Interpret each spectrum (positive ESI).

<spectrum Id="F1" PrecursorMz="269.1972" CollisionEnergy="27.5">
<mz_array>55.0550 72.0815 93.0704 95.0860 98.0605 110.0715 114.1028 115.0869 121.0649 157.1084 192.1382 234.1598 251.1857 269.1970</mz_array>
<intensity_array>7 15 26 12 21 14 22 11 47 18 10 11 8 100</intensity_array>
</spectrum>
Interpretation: Losses from the precursor: H2O + NH3 to 234.1598. Candidate ion formulas, none certain: C13H25N4O2+ 0.89. If right, neutral C13H24N4O2, [M+H]+. Under C13H25N4O2+: fragments: 234.1598 C13H20N3O+, 192.1382 C12H18NO+, 157.1084 C6H13N4O+, 121.0649 C8H9O+, 115.0869 C5H11N2O+, 114.1028 C5H12N3+, 110.0715 C5H8N3+, 98.0605 C5H8NO+, 95.0860 C7H11+, 93.0704 C7H9+, 72.0815 C4H10N+, 55.0550 C4H7+.

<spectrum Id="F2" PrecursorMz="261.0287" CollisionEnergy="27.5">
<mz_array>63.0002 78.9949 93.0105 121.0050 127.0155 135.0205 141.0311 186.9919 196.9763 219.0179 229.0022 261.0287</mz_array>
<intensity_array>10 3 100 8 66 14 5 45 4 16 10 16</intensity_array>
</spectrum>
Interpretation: Losses from the precursor: C2H2O to 219.0179. Candidate ion formulas, none certain: C6H15O7P2+ 0.68; C11H11NaO4P+ 0.14. If right, neutral C6H14O7P2, [M+H]+. Under C6H15O7P2+: main product ions: 229.0022 C5H11O6P2+, 219.0179 C4H13O6P2+, 196.9763 C4H7O5P2+, 186.9919 C3H9O5P2+, 141.0311 C3H10O4P+, 135.0205 C4H8O3P+, 127.0155 C2H8O4P+, 121.0050 C3H6O3P+.

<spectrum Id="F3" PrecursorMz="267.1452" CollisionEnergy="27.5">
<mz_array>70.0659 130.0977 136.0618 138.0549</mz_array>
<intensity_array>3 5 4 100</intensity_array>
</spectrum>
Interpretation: Candidate ion formulas, none certain: C12H19N4O3+ 0.81. If right, neutral C12H18N4O3, [M+H]+. Under C12H19N4O3+: fragments: 138.0549 C7H8NO2+, 130.0977 C5H12N3O+.

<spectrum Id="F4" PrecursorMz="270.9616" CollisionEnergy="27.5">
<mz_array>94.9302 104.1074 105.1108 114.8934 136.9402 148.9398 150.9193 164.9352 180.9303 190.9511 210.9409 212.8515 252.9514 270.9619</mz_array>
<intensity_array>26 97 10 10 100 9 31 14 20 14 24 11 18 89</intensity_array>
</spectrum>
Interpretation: Losses from the precursor: H2O to 252.9514, C2H4O2 to 210.9409, C6H8O6 to 94.9302.

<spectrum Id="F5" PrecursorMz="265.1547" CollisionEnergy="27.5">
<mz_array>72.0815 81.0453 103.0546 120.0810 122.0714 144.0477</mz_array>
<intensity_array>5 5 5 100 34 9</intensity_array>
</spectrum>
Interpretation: Likely Phenylalanylvaline, CC(C)C(NC(=O)C(N)Cc1ccccc1)C(=O)O or a close isomer (C14H20N2O3, [M+H]+). Likely class: Carboxylic acids and derivatives.
Assigned peaks: 120.0810 C8H10N+ (loss of C6H11NO3); 103.0546 C8H7+ (loss of C6H14N2O3); 81.0453 C4H5N2+ (loss of C10H16O3); 72.0815 C4H10N+ (loss of C10H11NO3)
Structure candidates for C14H20N2O3 [M+H]+, most likely first: 0.75 Phenylalanylvaline, CC(C)C(NC(=O)C(N)Cc1ccccc1)C(=O)O; 0.25 other

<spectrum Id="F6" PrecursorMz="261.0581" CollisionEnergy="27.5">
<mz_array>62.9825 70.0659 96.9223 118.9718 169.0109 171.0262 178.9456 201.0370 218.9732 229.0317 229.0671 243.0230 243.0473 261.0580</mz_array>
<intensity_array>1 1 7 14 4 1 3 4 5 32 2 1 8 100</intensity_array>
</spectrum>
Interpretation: Best ion formula, uncertain: C8H14NaO8+. This spectrum alone may not be enough to confirm it.
Assigned peaks: 261.0580 C8H14NaO8+ (precursor); 243.0473 C8H12NaO7+ (loss of H2O); 229.0317 C7H10NaO7+ (loss of CH4O); 201.0370 C6H10NaO6+ (loss of C2H4O2); 171.0262 C5H8NaO5+ (loss of C3H6O3); 169.0109 C5H6NaO5+ (loss of C3H8O3)
Structure candidates for C8H14O8 [M+Na]+, most likely first: 0.15 COC1(C(=O)O)OC(CO)C(O)C(O)C1O; 0.03 mucic acid dimethyl ester, COC(=O)C(O)C(O)C(O)C(O)C(=O)OC; 0.82 other

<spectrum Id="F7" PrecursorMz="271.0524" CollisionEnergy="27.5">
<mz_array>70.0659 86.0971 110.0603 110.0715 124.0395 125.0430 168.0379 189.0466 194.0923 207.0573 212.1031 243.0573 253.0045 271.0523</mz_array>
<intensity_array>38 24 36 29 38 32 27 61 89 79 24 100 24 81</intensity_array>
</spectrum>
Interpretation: Losses from the precursor: CO to 243.0573.

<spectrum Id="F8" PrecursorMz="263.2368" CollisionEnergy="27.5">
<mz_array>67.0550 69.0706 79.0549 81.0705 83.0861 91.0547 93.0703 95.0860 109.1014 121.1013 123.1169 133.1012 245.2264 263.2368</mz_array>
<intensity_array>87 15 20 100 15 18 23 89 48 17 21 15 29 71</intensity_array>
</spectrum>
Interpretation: The ion is C18H31O+.
Assigned peaks: 263.2368 C18H31O+ (precursor); 245.2264 C18H29+ (loss of H2O); 133.1012 C10H13+ (loss of C8H18O); 123.1169 C9H15+ (loss of C9H16O); 121.1013 C9H13+ (loss of C9H18O); 109.1014 C8H13+ (loss of C10H18O); 95.0860 C7H11+ (loss of C11H20O); 93.0703 C7H9+ (loss of C11H22O); 91.0547 C7H7+ (loss of C11H24O); 83.0861 C6H11+ (loss of C12H20O); 81.0705 C6H9+ (loss of C12H22O); 79.0549 C6H7+ (loss of C12H24O); 69.0706 C5H9+ (loss of C13H22O); 67.0550 C5H7+ (loss of C13H24O)

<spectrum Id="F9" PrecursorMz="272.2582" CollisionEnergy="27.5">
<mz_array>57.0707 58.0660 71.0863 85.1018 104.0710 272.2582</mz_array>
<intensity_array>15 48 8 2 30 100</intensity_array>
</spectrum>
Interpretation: Likely 2-(Dodecyldimethylammonio)acetate, CCCCCCCCCCCC[N+](C)(C)CC(=O)[O-] or a close isomer (C16H33NO2, [M+H]+). Likely class: Carboxylic acids and derivatives.
Assigned peaks: 272.2582 C16H34NO2+ (precursor); 104.0710 C4H10NO2+ (loss of C12H24); 85.1018 C6H13+ (loss of C10H21NO2); 71.0863 C5H11+; 58.0660 C3H8N+; 57.0707 C4H9+
Structure candidates for C16H33NO2 [M+H]+, most likely first: 0.82 2-(Dodecyldimethylammonio)acetate, CCCCCCCCCCCC[N+](C)(C)CC(=O)[O-]; 0.18 other

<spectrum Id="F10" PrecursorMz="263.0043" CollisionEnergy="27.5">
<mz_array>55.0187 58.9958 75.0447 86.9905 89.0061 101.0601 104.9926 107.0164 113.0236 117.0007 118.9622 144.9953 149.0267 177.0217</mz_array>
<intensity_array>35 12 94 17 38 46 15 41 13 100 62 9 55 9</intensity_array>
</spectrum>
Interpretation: Unassigned.

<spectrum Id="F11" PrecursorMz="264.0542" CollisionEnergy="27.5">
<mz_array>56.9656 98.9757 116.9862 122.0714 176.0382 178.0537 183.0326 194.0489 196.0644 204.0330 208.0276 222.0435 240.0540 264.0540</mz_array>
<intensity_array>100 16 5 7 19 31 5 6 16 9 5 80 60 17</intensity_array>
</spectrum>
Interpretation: Reads as calcium adduct ion (CaC11H14NO4+).

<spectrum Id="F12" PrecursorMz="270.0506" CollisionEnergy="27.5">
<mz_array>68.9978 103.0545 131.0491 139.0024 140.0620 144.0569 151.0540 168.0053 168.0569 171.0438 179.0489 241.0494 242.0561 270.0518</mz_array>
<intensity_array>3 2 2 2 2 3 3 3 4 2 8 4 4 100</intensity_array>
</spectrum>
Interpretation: Losses from the precursor: CO to 242.0561.

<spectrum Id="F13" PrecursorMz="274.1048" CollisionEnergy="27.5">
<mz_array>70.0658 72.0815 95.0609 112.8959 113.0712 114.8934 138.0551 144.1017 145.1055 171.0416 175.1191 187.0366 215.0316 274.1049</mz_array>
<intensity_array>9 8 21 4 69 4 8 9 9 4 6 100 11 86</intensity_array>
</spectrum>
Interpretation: Losses from the precursor: C3H9N to 215.0316. Small ions: 144.1017 C7H14NO2+, 138.0551 C7H8NO2+, 113.0712 C5H9N2O+, 95.0609 C5H7N2+.

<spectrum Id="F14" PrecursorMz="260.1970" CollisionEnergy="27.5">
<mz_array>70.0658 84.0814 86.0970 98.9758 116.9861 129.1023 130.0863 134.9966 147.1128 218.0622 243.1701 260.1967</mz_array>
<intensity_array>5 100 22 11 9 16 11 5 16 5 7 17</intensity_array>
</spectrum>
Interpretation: Tentatively H-Lys-Leu-OH, CC(C)CC(NC(=O)C(N)CCCCN)C(=O)O or a related isomer (C12H25N3O3, [M+H]+).
Assigned peaks: 260.1967 C12H26N3O3+ (precursor); 243.1701 C12H23N2O3+ (loss of NH3); 147.1128 C6H15N2O2+ (loss of C6H11NO); 130.0863 C6H12NO2+ (loss of C6H14N2O); 129.1023 C6H13N2O+ (loss of C6H13NO2); 86.0970 C5H12N+ (loss of C7H14N2O3); 84.0814 C5H10N+ (loss of C7H16N2O3); 70.0658 C4H8N+ (loss of C8H18N2O3)
Structure candidates for C12H25N3O3 [M+H]+, most likely first: 0.55 H-Lys-Leu-OH, CC(C)CC(NC(=O)C(N)CCCCN)C(=O)O; 0.04 Lysyl-Isoleucine, CCC(C)C(NC(=O)C(N)CCCCN)C(=O)O; 0.41 other

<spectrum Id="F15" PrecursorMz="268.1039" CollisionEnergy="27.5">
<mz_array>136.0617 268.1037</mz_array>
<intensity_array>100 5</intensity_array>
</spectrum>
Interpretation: Tentatively Adenosine, Nc1ncnc2c1ncn2C1OC(CO)C(O)C1O or a related isomer (C10H13N5O4, [M+H]+).
Assigned peaks: 268.1037 C10H14N5O4+ (precursor); 136.0617 C5H6N5+ (loss of C5H8O4)
Structure candidates for C10H13N5O4 [M+H]+, most likely first: 0.43 Adenosine, Nc1ncnc2c1ncn2C1OC(CO)C(O)C1O; 0.57 other

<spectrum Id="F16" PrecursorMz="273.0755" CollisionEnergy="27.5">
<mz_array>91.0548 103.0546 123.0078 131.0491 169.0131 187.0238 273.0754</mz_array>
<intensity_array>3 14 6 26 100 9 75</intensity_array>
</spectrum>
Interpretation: Tentatively Dihydrobaicalein, O=C1CC(c2ccccc2)Oc2cc(O)c(O)c(O)c21 or a related isomer (C15H12O5, [M+H]+).
Assigned peaks: 273.0754 C15H13O5+ (precursor); 169.0131 C7H5O5+ (loss of C8H8); 131.0491 C9H7O+ (loss of C6H6O4); 103.0546 C8H7+ (loss of C7H6O5)

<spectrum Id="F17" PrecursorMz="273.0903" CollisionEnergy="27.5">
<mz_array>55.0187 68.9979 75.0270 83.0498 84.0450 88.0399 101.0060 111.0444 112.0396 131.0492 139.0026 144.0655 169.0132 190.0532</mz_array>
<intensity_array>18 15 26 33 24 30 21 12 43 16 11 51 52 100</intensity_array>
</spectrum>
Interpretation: Small ions: 144.0655 C6H10NO3+, 112.0396 C5H6NO2+, 111.0444 C6H7O2+, 88.0399 C3H6NO2+, 84.0450 C4H6NO+. Possible markers: 84.0450 (glutamate or glutamine fragment).

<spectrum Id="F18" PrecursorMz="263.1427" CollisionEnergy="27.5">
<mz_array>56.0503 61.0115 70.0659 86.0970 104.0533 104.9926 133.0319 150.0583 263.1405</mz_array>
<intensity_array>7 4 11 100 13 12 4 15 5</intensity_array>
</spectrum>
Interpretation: Likely formula C11H22N2O3S ([M+H]+, ion C11H23N2O3S+).
Assigned peaks: 263.1405 C11H23N2O3S+ (precursor); 150.0583 C5H12NO2S+ (loss of C6H11NO); 133.0319 C5H9O2S+ (loss of C6H14N2O); 104.0533 C4H10NS+ (loss of C7H13NO3); 86.0970 C5H12N+ (loss of C6H11NO3S); 70.0659 C4H8N+ (loss of C7H15NO3S); 61.0115 C2H5S+; 56.0503 C3H6N+
Structure candidates for C11H22N2O3S [M+H]+, most likely first: 0.17 Leu-met, CSCCC(NC(=O)C(N)CC(C)C)C(=O)O; 0.07 H-Ile-Met-OH, CCC(C)C(N)C(=O)NC(CCSC)C(=O)O; 0.76 other

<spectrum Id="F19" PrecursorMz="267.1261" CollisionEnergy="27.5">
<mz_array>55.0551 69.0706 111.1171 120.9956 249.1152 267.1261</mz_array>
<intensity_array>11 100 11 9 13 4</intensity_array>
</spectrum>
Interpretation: Losses from the precursor: H2O to 249.1152. Small ions: 111.1171 C8H15+.

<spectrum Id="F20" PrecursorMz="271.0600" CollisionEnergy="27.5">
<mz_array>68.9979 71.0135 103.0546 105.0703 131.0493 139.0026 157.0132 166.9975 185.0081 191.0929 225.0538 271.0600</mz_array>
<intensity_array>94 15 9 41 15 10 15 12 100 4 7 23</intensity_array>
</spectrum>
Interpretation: The ion is C15H11O5+.
Assigned peaks: 271.0600 C15H11O5+ (precursor); 157.0132 C6H5O5+ (loss of C9H6); 131.0493 C9H7O+ (loss of C6H4O4); 103.0546 C8H7+ (loss of C7H4O5); 71.0135 C3H3O2+; 68.9979 C3HO2+

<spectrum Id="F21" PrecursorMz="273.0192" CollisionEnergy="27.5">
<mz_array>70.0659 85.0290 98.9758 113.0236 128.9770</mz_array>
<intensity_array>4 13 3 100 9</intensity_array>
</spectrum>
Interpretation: Small ions: 113.0236 C5H5O3+, 85.0290 C4H5O2+. Candidate ion formulas, none certain: C12H10NaO4S+ 0.09.

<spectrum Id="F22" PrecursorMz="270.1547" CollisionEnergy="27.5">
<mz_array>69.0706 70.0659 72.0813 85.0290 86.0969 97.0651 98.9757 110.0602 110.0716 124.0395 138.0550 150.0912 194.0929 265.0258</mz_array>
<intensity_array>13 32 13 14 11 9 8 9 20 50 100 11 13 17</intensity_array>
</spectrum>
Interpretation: Small ions: 110.0716 C5H8N3+, 86.0969 C5H12N+, 85.0290 C4H5O2+, 72.0813 C4H10N+. Possible markers: 110.0716 (histidine immonium).

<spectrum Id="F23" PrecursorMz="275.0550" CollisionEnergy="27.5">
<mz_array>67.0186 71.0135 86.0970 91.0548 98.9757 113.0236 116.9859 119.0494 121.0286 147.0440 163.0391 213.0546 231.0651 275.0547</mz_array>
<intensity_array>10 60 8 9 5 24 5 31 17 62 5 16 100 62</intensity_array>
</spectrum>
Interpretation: Likely formula C14H10O6 ([M+H]+, ion C14H11O6+).
Assigned peaks: 275.0547 C14H11O6+ (precursor); 231.0651 C13H11O4+ (loss of CO2); 213.0546 C13H9O3+ (loss of CH2O3); 163.0391 C9H7O3+ (loss of C5H4O3); 147.0440 C9H7O2+ (loss of C5H4O4); 121.0286 C7H5O2+ (loss of C7H6O4); 119.0494 C8H7O+ (loss of C6H4O5); 113.0236 C5H5O3+ (loss of C9H6O3); 91.0548 C7H7+ (loss of C7H4O6); 71.0135 C3H3O2+; 67.0186 C4H3O+

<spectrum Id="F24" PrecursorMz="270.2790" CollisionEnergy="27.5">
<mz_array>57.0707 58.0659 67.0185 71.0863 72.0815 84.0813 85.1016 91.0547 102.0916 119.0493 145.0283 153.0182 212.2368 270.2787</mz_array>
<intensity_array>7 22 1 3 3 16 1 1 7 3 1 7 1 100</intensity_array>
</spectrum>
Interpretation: Likely formula C17H36NO ([M]+, ion C17H36NO+).
Assigned peaks: 270.2787 C17H36NO+ (precursor); 212.2368 C14H30N+ (loss of C3H6O); 102.0916 C5H12NO+ (loss of C12H24); 85.1016 C6H13+ (loss of C11H23NO); 84.0813 C5H10N+ (loss of C12H26O); 72.0815 C4H10N+ (loss of C13H26O); 71.0863 C5H11+ (loss of C12H25NO); 58.0659 C3H8N+; 57.0707 C4H9+
Structure candidates for C17H36NO [M]+, most likely first: 0.27 dodecyl-[(E)-3-hydroxyprop-1-enyl]-dimethylazanium, CCCCCCCCCCCC[N+](C)(C)C=CCO; 0.10 dodecyl-dimethyl-(oxiran-2-ylmethyl)azanium, CCCCCCCCCCCC[N+](C)(C)CC1CO1; 0.04 dodecyl-dimethyl-(2-oxopropyl)azanium, CCCCCCCCCCCC[N+](C)(C)CC(C)=O; 0.59 other

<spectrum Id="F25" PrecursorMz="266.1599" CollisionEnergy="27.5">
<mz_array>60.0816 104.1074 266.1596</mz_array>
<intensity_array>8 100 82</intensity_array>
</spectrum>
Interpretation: Tentatively C[N+](C)(C)CCOC1OC(CO)C(O)C(O)C1O or a related isomer (C11H24NO6, [M]+). Likely class: Organooxygen compounds.
Assigned peaks: 266.1596 C11H24NO6+ (precursor); 104.1074 C5H14NO+ (loss of C6H10O5); 60.0816 C3H10N+
Structure candidates for C11H24NO6 [M]+, most likely first: 0.52 C[N+](C)(C)CCOC1OC(CO)C(O)C(O)C1O; 0.07 C[N+](C)(C)CCOCC1OC(O)C(O)C(O)C1O; 0.41 other

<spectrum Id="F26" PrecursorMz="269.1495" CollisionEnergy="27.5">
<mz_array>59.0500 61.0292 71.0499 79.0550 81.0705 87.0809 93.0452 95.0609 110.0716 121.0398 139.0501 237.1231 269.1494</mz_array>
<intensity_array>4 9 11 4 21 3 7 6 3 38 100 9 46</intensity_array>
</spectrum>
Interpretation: Likely formula C13H20N2O4 ([M+H]+, ion C13H21N2O4+).
Assigned peaks: 269.1494 C13H21N2O4+ (precursor); 237.1231 C12H17N2O3+ (loss of CH4O); 139.0501 C6H7N2O2+ (loss of C7H14O2); 121.0398 C6H5N2O+ (loss of C7H16O3); 95.0609 C5H7N2+ (loss of C8H14O4); 93.0452 C5H5N2+ (loss of C8H16O4); 81.0705 C6H9+ (loss of C7H12N2O4); 71.0499 C4H7O+ (loss of C9H14N2O3); 61.0292 C2H5O2+

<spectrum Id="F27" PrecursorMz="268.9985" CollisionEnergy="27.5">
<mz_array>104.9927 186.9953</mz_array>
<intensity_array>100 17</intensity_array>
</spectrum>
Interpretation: Reads as salt cluster ion (C6H9O6Na4+).

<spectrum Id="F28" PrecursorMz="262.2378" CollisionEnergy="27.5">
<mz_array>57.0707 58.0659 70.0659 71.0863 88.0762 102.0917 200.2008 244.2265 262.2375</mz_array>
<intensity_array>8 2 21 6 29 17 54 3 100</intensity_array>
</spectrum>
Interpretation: [M+H]+ of C14H31NO3, probably 2-[2-(2-hydroxyethoxy)ethyl-octylamino]ethanol, CCCCCCCCN(CCO)CCOCCO.
Assigned peaks: 262.2375 C14H32NO3+ (precursor); 244.2265 C14H30NO2+ (loss of H2O); 200.2008 C12H26NO+ (*CCN(CCO)CCCCCCCC); 102.0917 C5H12NO+ (loss of C9H20O2); 88.0762 C4H10NO+ (loss of C10H22O2); 71.0863 C5H11+ (*CCCCC); 70.0659 C4H8N+ (loss of C10H24O3); 58.0659 C3H8N+; 57.0707 C4H9+ (*CCCC)
Structure candidates for C14H31NO3 [M+H]+, most likely first: 0.70 2-[2-(2-hydroxyethoxy)ethyl-octylamino]ethanol, CCCCCCCCN(CCO)CCOCCO; 0.30 other

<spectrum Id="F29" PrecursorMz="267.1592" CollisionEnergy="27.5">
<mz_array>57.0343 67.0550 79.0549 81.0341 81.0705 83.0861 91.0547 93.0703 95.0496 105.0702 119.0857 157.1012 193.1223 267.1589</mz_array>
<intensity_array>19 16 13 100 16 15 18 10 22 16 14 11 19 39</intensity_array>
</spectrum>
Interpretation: Likely formula C15H22O4 ([M+H]+, ion C15H23O4+).
Assigned peaks: 267.1589 C15H23O4+ (precursor); 193.1223 C12H17O2+ (loss of C3H6O2); 157.1012 C12H13+ (loss of C3H10O4); 119.0857 C9H11+ (loss of C6H12O4); 105.0702 C8H9+ (loss of C7H14O4); 95.0496 C6H7O+ (loss of C9H16O3); 93.0703 C7H9+ (loss of C8H14O4); 91.0547 C7H7+ (loss of C8H16O4); 83.0861 C6H11+ (loss of C9H12O4); 81.0705 C6H9+ (loss of C9H14O4); 81.0341 C5H5O+ (loss of C10H18O3); 79.0549 C6H7+ (loss of C9H16O4); 67.0550 C5H7+; 57.0343 C3H5O+
Structure candidates for C15H22O4 [M+H]+, most likely first: 0.14 O=C(CCCCCCCc1ccco1)OCC1CO1 (in silico); 0.86 other

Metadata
Source given for the study: Scutellaria barbata
MS platform: Q Exactive
Project: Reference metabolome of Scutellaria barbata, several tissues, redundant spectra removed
